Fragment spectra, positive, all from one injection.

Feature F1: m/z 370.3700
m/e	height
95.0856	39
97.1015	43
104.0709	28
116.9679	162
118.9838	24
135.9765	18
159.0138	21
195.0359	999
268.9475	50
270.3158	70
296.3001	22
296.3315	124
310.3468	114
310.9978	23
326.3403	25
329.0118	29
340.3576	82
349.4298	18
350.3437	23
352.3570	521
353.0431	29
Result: Tentative composition C23H48NO2+. This scan alone may not settle the call. Observed at 2301 s.

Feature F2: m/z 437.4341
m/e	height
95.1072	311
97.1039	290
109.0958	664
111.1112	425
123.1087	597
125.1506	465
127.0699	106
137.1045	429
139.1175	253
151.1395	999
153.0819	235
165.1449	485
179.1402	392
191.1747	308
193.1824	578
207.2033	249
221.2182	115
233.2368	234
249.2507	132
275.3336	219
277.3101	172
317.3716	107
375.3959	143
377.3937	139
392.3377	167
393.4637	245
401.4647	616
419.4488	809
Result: The ion is C29H57O2+. This scan alone may not settle the call. Much of the strong signal is not assigned to this ion. Observed at 2369 s.

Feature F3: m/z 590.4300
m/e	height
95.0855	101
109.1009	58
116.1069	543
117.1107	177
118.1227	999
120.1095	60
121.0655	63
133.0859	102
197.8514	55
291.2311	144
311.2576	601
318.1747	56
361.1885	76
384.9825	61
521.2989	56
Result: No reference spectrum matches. No formula scored well. Low-mass fragments fit 121.0655 C8H9O+, 118.1227 C6H16NO+, 109.1009 C8H13+, 95.0855 C7H11+. Observed at 2342 s.

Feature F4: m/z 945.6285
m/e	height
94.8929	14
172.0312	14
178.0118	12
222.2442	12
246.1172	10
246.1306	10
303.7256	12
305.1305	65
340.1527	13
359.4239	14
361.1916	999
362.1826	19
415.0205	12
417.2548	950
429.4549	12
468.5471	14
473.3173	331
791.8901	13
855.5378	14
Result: Tentative composition C58H91O6P2+. Likely class: Benzene and substituted derivatives. Observed at 2338 s.
Structure candidates for C29H45O3P [2M+H]+, most likely first: 0.29 bis(2,4-ditert-butylphenyl) methyl phosphite, COP(Oc1ccc(C(C)(C)C)cc1C(C)(C)C)Oc1ccc(C(C)(C)C)cc1C(C)(C)C; 0.11 CC(C)(C)c1ccc(OP(C)(=O)Oc2ccc(C(C)(C)C)cc2C(C)(C)C)c(C(C)(C)C)c1; 0.60 none of these

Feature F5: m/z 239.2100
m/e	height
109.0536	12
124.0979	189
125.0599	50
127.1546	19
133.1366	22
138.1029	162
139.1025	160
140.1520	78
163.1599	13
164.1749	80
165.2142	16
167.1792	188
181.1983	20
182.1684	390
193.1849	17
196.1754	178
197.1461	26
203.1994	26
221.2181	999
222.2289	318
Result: The ion is C14H27N2O+. This scan alone may not settle the call. Much of the strong signal is not assigned to this ion. Observed at 2354 s.

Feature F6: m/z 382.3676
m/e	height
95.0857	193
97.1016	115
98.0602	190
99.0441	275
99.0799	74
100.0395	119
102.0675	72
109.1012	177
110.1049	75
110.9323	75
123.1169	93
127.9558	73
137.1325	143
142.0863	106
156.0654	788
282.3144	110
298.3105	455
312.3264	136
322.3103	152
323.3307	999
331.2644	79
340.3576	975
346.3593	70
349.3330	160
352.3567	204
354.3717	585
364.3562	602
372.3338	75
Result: Tentative composition C24H48NO2+. This scan alone may not settle the call. Observed at 2305 s.
Peak assignments: m/z 95.0857 C7H11+; m/z 97.1016 C7H13+; m/z 98.0602 C5H8NO+; m/z 99.0441 C5H7O2+; m/z 99.0799 C6H11O+; m/z 100.0395 C4H6NO2+; m/z 109.1012 C8H13+; m/z 123.1169 C9H15+; m/z 137.1325 C10H17+; m/z 142.0863 C7H12NO2+; m/z 282.3144 C19H40N+ (loss of C5H8O2); m/z 298.3105 C19H40NO+ (loss of C5H8O); m/z 312.3264 C20H42NO+ (loss of C4H6O); m/z 322.3103 C21H40NO+ (loss of C3H8O); m/z 323.3307 C22H43O+ (loss of C2H5NO); m/z 340.3576 C22H46NO+ (loss of C2H2O); m/z 352.3567 C23H46NO+ (loss of CH2O); m/z 354.3717 C23H48NO+ (loss of CO); m/z 364.3562 C24H46NO+ (loss of H2O)

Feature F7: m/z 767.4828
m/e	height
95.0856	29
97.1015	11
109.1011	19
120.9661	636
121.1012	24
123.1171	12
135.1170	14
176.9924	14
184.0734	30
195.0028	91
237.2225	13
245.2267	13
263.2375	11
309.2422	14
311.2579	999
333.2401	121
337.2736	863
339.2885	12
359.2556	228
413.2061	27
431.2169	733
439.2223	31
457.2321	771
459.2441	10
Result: Tentative composition C40H73NaO10P+. Observed at 2366 s.
Peak assignments: m/z 195.0028 C3H9NaO6P+; m/z 311.2579 C19H35O3+; m/z 337.2736 C21H37O3+

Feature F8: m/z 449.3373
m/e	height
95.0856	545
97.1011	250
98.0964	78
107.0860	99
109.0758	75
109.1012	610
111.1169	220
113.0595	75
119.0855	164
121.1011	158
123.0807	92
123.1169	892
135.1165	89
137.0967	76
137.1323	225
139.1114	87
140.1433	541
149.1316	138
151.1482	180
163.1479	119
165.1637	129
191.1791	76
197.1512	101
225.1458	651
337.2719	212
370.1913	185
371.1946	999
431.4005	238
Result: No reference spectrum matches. No formula scored well. Low-mass fragments fit 165.1637 C12H21+, 163.1479 C12H19+, 151.1482 C11H19+, 140.1433 C9H18N+, 137.1323 C10H17+, 137.0967 C9H13O+, 135.1165 C10H15+, 123.1169 C9H15+, 123.0807 C8H11O+, 121.1011 C9H13+, 119.0855 C9H11+, 111.1169 C8H15+, 109.1012 C8H13+, 109.0758 C6H9N2+, 107.0860 C8H11+, 98.0964 C6H12N+, 97.1011 C7H13+, 95.0856 C7H11+. Observed at 2288 s.

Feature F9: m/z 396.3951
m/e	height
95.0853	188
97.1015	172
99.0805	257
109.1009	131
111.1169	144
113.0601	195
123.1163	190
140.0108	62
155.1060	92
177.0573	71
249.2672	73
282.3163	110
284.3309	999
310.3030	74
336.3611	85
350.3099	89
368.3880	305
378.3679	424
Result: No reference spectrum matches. No formula scored well. Low-mass fragments fit 123.1163 C9H15+, 113.0601 C6H9O2+, 111.1169 C8H15+, 109.1009 C8H13+, 97.1015 C7H13+, 95.0853 C7H11+. Observed at 2363 s.

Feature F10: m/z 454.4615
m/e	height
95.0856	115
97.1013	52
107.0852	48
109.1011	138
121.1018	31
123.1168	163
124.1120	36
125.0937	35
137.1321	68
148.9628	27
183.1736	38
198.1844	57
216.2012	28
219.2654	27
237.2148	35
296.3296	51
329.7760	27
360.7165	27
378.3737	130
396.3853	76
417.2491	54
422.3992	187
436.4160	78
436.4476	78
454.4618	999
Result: Tentative composition C29H60NO2+. Observed at 2376 s.
Peak assignments: m/z 95.0856 C7H11+; m/z 97.1013 C7H13+; m/z 107.0852 C8H11+; m/z 109.1011 C8H13+; m/z 121.1018 C9H13+; m/z 123.1168 C9H15+; m/z 124.1120 C8H14N+; m/z 137.1321 C10H17+; m/z 183.1736 C12H23O+; m/z 198.1844 C12H24NO+; m/z 296.3296 C20H42N+ (loss of C9H18O2); m/z 396.3853 C25H50NO2+ (loss of C4H10); m/z 454.4618 C29H60NO2+ precursor

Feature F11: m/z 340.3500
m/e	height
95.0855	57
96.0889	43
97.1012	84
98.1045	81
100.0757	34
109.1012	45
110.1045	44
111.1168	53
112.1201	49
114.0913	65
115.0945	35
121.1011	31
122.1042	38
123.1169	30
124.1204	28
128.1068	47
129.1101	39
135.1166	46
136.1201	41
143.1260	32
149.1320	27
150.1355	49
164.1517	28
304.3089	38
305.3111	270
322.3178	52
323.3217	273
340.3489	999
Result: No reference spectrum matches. No formula scored well. Low-mass fragments fit 135.1166 C10H15+, 123.1169 C9H15+, 121.1011 C9H13+, 111.1168 C8H15+, 109.1012 C8H13+, 97.1012 C7H13+, 95.0855 C7H11+. Observed at 2373 s.

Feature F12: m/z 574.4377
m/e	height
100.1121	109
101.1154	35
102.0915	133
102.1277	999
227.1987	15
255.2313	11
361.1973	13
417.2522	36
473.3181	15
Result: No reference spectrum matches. No formula scored well. Low-mass fragments fit 102.1277 C6H16N+, 100.1121 C6H14N+. Observed at 2334 s.

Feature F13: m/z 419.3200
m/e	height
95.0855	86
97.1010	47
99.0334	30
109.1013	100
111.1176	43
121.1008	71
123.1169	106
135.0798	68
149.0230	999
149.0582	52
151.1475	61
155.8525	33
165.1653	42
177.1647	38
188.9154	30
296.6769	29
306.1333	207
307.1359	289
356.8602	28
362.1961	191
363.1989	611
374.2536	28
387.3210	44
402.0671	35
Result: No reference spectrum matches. No formula scored well. Low-mass fragments fit 151.1475 C11H19+, 123.1169 C9H15+, 121.1008 C9H13+, 109.1013 C8H13+, 95.0855 C7H11+. Observed at 2353 s.

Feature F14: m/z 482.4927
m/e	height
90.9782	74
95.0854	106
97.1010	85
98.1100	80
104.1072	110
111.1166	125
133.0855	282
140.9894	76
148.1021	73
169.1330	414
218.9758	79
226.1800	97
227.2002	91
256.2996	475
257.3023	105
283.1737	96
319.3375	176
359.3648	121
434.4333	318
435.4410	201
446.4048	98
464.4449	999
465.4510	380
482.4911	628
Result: Tentative composition C31H64NO2+. Observed at 2380 s.

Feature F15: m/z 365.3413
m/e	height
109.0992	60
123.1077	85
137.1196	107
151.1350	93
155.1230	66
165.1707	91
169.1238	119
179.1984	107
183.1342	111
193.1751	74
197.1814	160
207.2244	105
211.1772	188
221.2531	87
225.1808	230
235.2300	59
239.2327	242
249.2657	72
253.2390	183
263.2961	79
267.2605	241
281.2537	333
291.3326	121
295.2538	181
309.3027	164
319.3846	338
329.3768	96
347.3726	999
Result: The ion is C24H45O2+. This scan alone may not settle the call. Much of the strong signal is not assigned to this ion. Observed at 2292 s.

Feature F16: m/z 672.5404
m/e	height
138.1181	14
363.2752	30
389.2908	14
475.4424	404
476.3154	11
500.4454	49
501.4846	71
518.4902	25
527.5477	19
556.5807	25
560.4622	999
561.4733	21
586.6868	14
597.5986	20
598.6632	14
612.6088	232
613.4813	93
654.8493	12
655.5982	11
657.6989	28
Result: Likely inorganic or metal-containing ion. This scan alone may not settle the call. Observed at 2377 s.

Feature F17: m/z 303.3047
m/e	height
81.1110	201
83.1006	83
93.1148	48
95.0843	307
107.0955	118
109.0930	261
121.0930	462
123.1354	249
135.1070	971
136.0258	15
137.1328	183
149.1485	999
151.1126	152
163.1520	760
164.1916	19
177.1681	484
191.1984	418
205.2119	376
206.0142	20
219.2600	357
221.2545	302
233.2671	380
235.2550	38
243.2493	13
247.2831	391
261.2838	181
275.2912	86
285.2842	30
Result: The ion is C22H39+. This scan alone may not settle the call. Much of the strong signal is not assigned to this ion. Observed at 2372 s.

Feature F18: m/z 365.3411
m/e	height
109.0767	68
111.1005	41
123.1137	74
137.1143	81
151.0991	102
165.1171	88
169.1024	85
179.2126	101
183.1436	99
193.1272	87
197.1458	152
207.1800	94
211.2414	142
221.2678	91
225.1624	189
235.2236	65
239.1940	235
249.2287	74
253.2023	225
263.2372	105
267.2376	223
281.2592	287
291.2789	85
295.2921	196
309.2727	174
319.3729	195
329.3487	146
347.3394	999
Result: The ion is C24H45O2+. This scan alone may not settle the call. Much of the strong signal is not assigned to this ion. Observed at 2357 s.

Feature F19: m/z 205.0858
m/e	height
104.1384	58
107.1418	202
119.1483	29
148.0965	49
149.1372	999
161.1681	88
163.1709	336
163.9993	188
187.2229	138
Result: Tentative composition C12H13O3+. Much of the strong signal is not assigned to this ion. Observed at 2379 s.

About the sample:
Organism: Homo sapiens
Mass spectrometer: LTQ Orbitrap Velos
Study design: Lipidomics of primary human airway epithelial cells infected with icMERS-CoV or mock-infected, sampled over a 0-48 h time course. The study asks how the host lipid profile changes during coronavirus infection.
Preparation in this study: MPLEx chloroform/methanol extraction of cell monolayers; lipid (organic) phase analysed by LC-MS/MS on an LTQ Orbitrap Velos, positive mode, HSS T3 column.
Sample metadata: time: 0 h; material: primary human airway epithelial cells; method: lipidomics LC-MS/MS positive mode, HSS T3 column, LTQ Orbitrap Velos; treatment: icMERS-CoV infection
Dataset: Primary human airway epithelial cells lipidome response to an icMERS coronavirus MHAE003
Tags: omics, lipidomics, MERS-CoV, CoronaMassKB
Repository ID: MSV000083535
